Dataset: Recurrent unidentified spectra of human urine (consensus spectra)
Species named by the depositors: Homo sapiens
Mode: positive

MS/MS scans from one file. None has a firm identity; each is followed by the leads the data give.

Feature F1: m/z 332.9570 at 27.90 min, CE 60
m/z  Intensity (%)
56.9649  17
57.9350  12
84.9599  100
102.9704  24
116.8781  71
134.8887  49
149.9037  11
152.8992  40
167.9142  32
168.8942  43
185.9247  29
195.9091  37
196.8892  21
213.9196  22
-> Likely inorganic or metal-containing ion. Estimated probability 0.80.

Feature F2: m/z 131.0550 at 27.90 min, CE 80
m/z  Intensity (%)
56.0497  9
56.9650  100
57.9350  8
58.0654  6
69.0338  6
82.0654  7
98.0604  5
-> Unknown.

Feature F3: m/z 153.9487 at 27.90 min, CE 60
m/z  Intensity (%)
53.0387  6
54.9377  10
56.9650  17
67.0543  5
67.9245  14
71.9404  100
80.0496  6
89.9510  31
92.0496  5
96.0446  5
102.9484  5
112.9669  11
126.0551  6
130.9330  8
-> Likely inorganic or metal-containing ion. Estimated probability 0.80.

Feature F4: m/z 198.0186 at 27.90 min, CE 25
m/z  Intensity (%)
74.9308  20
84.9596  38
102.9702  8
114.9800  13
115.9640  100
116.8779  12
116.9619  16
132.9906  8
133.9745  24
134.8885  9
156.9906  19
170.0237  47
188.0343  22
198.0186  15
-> Likely inorganic or metal-containing ion. Estimated probability 0.80.

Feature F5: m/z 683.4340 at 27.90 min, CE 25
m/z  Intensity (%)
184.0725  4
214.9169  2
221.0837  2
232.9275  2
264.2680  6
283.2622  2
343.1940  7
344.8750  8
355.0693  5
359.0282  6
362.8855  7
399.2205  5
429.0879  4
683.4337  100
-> Likely siloxane background ion. A better scan would help confirm this. Estimated probability 0.93.

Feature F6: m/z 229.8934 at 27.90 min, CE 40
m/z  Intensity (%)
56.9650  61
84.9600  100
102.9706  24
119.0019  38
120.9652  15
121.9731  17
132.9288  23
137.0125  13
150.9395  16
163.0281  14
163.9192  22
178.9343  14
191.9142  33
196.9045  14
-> Likely inorganic or metal-containing ion. Estimated probability 0.65.

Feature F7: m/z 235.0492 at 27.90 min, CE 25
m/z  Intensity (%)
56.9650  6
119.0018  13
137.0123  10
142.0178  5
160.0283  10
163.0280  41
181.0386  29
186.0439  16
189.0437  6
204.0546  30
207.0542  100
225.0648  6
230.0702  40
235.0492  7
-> Likely metal adduct ion. Estimated probability 0.80.

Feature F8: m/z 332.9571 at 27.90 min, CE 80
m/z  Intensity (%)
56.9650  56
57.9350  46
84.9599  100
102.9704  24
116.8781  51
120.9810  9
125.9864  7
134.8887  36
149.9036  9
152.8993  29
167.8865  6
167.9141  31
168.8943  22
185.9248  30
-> Likely inorganic or metal-containing ion. Estimated probability 0.80.

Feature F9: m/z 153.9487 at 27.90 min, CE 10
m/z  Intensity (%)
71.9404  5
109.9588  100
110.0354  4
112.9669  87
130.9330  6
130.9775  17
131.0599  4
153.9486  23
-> Likely inorganic or metal-containing ion. Estimated probability 0.80.

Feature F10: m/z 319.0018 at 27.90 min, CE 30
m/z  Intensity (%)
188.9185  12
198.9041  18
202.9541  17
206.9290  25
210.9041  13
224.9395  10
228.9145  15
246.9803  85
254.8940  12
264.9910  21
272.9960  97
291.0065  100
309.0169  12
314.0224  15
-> Likely inorganic or metal-containing ion. A better scan would help confirm this. Estimated probability 0.78.

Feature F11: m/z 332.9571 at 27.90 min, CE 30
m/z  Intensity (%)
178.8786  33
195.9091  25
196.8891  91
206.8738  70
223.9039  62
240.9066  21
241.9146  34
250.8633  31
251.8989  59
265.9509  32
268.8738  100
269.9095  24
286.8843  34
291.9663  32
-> Likely inorganic or metal-containing ion. Estimated probability 0.65.

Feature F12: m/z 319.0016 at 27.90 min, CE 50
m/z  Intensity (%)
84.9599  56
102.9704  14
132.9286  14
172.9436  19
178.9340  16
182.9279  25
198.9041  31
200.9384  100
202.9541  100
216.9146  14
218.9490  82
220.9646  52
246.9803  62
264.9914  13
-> Likely inorganic or metal-containing ion. A better scan would help confirm this. Estimated probability 0.78.

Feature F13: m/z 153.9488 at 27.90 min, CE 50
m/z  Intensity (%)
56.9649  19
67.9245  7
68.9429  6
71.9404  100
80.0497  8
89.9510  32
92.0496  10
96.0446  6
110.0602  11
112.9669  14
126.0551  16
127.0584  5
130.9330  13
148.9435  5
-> Likely inorganic or metal-containing ion. Estimated probability 0.80.

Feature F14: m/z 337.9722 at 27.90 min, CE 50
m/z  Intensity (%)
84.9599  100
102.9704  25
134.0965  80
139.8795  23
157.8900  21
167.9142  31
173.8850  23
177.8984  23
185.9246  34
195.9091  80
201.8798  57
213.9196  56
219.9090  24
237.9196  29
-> Likely inorganic or metal-containing ion. Estimated probability 0.80.

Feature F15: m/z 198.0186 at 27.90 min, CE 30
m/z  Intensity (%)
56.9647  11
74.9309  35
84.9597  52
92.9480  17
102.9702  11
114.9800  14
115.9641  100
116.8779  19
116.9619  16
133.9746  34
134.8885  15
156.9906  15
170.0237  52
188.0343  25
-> Likely inorganic or metal-containing ion. Estimated probability 0.80.

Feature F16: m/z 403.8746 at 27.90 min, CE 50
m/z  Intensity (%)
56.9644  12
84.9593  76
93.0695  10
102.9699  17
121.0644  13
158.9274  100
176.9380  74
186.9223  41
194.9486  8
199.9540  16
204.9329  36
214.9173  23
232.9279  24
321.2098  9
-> Likely inorganic or metal-containing ion. Estimated probability 0.65.

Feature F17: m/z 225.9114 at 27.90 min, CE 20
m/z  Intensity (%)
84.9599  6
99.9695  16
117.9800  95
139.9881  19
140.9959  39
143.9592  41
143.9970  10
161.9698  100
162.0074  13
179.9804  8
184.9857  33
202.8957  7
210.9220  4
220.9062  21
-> Likely inorganic or metal-containing ion. Estimated probability 0.80.

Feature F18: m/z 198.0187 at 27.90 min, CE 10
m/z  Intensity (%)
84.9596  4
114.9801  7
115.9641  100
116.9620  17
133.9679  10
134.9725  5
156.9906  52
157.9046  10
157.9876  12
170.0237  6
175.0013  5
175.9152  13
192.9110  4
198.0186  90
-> Likely inorganic or metal-containing ion. Estimated probability 0.65.

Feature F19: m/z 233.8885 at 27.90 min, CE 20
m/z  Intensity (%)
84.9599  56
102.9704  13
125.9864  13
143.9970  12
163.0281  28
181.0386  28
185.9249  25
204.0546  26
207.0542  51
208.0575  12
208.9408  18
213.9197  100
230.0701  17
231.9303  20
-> Likely inorganic or metal-containing ion. Estimated probability 0.80.

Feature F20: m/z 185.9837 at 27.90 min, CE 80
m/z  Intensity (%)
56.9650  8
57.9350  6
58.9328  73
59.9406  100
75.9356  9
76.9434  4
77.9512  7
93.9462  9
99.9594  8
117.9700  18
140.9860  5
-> Likely inorganic or metal-containing ion. Estimated probability 0.80.

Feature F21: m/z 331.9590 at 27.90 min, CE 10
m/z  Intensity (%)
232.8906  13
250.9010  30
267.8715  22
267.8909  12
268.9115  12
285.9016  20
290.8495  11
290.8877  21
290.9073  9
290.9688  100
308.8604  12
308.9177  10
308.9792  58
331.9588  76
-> Likely inorganic or metal-containing ion. Estimated probability 0.80.

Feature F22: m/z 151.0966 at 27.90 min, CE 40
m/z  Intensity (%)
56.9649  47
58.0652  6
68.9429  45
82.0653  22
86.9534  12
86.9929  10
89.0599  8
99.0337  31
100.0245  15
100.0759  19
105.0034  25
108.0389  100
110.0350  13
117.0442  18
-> Tentative composition C6H15O4+. Much of the strong signal is not assigned to this ion.

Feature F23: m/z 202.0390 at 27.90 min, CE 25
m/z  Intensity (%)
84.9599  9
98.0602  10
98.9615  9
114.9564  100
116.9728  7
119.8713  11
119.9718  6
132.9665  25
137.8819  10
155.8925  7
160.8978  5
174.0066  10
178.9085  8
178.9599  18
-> Likely inorganic or metal-containing ion. Estimated probability 0.80.

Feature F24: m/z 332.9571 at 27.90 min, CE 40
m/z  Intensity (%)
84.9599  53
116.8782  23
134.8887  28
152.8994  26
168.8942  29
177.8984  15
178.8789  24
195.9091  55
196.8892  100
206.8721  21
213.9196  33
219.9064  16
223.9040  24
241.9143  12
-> Likely inorganic or metal-containing ion. Estimated probability 0.65.

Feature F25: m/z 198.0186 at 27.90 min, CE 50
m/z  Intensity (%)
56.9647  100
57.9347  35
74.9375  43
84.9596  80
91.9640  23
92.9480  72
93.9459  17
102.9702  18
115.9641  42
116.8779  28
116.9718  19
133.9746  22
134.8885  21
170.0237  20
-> Likely inorganic or metal-containing ion. Estimated probability 0.65.

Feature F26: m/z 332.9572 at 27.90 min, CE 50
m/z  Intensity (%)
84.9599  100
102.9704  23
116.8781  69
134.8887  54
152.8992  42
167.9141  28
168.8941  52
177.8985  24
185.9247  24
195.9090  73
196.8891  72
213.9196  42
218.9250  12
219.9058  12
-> Likely inorganic or metal-containing ion. Estimated probability 0.80.

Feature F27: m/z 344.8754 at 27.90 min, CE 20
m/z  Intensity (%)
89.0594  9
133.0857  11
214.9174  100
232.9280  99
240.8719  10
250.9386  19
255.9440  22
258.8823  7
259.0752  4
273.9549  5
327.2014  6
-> Likely inorganic or metal-containing ion. Estimated probability 0.80.

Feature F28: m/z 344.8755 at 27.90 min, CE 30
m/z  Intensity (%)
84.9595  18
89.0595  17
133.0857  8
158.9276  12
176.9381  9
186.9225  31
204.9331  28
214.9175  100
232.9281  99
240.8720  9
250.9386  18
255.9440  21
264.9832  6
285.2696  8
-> Likely inorganic or metal-containing ion. Estimated probability 0.80.

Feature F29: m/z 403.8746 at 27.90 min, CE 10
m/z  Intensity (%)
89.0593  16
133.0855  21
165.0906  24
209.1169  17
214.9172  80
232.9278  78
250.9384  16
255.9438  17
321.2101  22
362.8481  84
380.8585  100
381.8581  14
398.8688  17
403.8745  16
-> Likely inorganic or metal-containing ion. Estimated probability 0.80.
